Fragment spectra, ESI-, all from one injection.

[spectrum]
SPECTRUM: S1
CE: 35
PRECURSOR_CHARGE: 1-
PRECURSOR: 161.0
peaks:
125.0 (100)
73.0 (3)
The ion is C6H3Cl2O-. May be an in-source fragment. It comes off at 3108 s.

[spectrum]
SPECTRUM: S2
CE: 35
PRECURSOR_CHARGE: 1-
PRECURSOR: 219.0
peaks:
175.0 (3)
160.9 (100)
Best ion formula, uncertain: C8H5Cl2O3-. It comes off at 3098 s.

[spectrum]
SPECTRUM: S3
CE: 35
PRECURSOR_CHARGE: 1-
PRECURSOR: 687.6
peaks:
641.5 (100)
Reads as inorganic or metal-containing ion. A better scan would help confirm this. Confidence 0.78. It comes off at 3111 s.

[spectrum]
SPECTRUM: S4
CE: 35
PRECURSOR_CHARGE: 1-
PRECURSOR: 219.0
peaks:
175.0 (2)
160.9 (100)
The ion is C8H5Cl2O3-. A better scan would help confirm this. It comes off at 3104 s.

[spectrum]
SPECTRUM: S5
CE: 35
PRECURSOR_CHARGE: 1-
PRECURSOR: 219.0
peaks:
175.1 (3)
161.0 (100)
Best ion formula, uncertain: C8H5Cl2O3-. It comes off at 3096 s.

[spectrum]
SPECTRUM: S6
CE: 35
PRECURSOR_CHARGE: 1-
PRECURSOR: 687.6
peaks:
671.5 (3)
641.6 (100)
Reads as inorganic or metal-containing ion. A better scan would help confirm this. Confidence 0.78. It comes off at 3102 s.

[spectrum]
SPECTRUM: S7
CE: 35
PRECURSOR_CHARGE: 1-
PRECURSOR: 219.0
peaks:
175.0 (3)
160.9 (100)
The ion is C8H5Cl2O3-. A better scan would help confirm this. It comes off at 3091 s.

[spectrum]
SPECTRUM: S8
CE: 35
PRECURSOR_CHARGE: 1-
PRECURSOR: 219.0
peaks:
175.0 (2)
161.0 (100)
The ion is C8H5Cl2O3-. It comes off at 3087 s.

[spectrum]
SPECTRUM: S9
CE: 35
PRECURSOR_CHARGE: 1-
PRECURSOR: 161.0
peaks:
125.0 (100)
Best ion formula, uncertain: C6H3Cl2O-. A better scan would help confirm this. It comes off at 3099 s.

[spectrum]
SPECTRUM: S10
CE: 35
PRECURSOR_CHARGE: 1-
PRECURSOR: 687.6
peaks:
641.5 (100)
Reads as inorganic or metal-containing ion. A better scan would help confirm this. Confidence 0.78. It comes off at 3109 s.

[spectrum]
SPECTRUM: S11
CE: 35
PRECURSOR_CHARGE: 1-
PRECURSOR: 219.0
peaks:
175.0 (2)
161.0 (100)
Best ion formula, uncertain: C8H5Cl2O3-. A better scan would help confirm this. It comes off at 3107 s.

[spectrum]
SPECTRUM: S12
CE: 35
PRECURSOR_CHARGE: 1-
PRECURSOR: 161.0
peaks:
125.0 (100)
Best ion formula, uncertain: C6H3Cl2O-. May be an in-source fragment. It comes off at 3110 s.

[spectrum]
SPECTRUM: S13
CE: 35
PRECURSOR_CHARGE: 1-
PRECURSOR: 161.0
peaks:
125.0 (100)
Best ion formula, uncertain: C6H3Cl2O-. A better scan would help confirm this. It comes off at 3088 s.

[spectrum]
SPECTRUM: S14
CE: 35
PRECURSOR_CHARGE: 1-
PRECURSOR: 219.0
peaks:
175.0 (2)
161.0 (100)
The ion is C8H5Cl2O3-. A better scan would help confirm this. It comes off at 3111 s.

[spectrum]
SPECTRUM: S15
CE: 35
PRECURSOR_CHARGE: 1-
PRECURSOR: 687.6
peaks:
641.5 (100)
Reads as inorganic or metal-containing ion. A better scan would help confirm this. Confidence 0.78. It comes off at 3108 s.

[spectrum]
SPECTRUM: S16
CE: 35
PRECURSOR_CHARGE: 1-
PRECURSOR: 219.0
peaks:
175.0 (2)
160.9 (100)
Best ion formula, uncertain: C8H5Cl2O3-. A better scan would help confirm this. It comes off at 3093 s.

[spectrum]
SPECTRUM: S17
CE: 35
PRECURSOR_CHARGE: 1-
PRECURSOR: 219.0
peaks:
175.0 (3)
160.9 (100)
Best ion formula, uncertain: C8H5Cl2O3-. A better scan would help confirm this. It comes off at 3089 s.

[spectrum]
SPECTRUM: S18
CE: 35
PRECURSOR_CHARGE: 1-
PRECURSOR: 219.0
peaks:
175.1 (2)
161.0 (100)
Best ion formula, uncertain: C8H5Cl2O3-. It comes off at 3095 s.

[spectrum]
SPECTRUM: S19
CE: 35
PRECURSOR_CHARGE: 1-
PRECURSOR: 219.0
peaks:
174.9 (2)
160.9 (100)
Best ion formula, uncertain: C8H5Cl2O3-. A better scan would help confirm this. It comes off at 3113 s.

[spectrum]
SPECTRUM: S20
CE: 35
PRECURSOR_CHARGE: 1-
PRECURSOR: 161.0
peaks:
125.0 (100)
Best ion formula, uncertain: C6H3Cl2O-. A better scan would help confirm this. It comes off at 3086 s.

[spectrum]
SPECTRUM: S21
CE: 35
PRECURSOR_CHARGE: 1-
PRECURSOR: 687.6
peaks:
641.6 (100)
Reads as inorganic or metal-containing ion. A better scan would help confirm this. Confidence 0.78. It comes off at 3106 s.

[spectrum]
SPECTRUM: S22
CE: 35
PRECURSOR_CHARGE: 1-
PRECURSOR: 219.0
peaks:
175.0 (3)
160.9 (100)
Best ion formula, uncertain: C8H5Cl2O3-. A better scan would help confirm this. It comes off at 3100 s.

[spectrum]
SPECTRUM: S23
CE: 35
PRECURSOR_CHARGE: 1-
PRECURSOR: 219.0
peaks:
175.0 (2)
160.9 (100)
Best ion formula, uncertain: C8H5Cl2O3-. A better scan would help confirm this. It comes off at 3109 s.

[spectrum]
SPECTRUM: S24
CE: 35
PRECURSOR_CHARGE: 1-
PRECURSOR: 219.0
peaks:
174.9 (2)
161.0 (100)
Best ion formula, uncertain: C8H5Cl2O3-. It comes off at 3102 s.

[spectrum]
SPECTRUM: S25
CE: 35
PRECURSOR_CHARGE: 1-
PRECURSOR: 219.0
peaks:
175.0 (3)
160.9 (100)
Best ion formula, uncertain: C8H5Cl2O3-. It comes off at 3105 s.

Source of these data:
Listed for the study as a whole: Jatropha curcas, blank sample
Instrument: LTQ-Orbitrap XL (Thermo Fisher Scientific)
Sample: organism: Jatropha curcas; dev stage: stage 2; isolate: KDRI2022_SE15_JC0002; tissue: fruit
Title: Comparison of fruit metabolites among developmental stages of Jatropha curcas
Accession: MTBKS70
